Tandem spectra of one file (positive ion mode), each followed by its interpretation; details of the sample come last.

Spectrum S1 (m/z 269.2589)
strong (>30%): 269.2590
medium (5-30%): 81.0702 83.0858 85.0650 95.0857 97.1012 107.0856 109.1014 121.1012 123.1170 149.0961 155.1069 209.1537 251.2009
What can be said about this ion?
Tentative composition C16H33N2O+. Another ion of the same compound would help confirm this. Eluted at 9.5 min.
Assigned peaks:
- 81.0702 C6H9+ (C10H24N2O lost)
- 83.0858 C6H11+ (C10H22N2O lost)
- 85.0650 C5H9O+ (C11H24N2 lost)
- 95.0857 C7H11+ (C9H22N2O lost)
- 97.1012 C7H13+ (C9H20N2O lost)
- 107.0856 C8H11+ (C8H22N2O lost)
- 109.1014 C8H13+ (C8H20N2O lost)
- 121.1012 C9H13+ (C7H20N2O lost)
- 123.1170 C9H15+ (C7H18N2O lost)
- 269.2590 C16H33N2O+ (precursor)

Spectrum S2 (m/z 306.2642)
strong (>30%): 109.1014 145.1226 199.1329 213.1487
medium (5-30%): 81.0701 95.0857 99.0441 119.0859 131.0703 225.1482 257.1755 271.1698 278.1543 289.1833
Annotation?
Tentative composition C16H36NO4+. This scan alone may not settle the call. Eluted at 9.5 min.
Assigned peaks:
- 81.0701 C6H9+
- 95.0857 C7H11+
- 99.0441 C5H7O2+
- 109.1014 C8H13+ (C8H23NO4 lost)
- 119.0859 C9H11+ (C7H25NO4 lost)
- 131.0703 C6H11O3+ (C10H25NO lost)
- 145.1226 C8H17O2+ (C8H19NO2 lost)

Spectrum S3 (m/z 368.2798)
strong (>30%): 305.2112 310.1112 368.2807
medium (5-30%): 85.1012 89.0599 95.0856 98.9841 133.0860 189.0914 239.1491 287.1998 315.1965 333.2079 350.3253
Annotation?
Likely formula C21H34O4 ([M+NH4]+, ion C21H38NO4+). Eluted at 9.5 min.

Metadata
Source given for the study: environmental samples
Instrument: Q Exactive
Material: reef water dissolved organic matter
Setting: coral reef
Dataset: Moorea2021 Diel PearlJam Recharge
Tags: Coral reefs, DOM
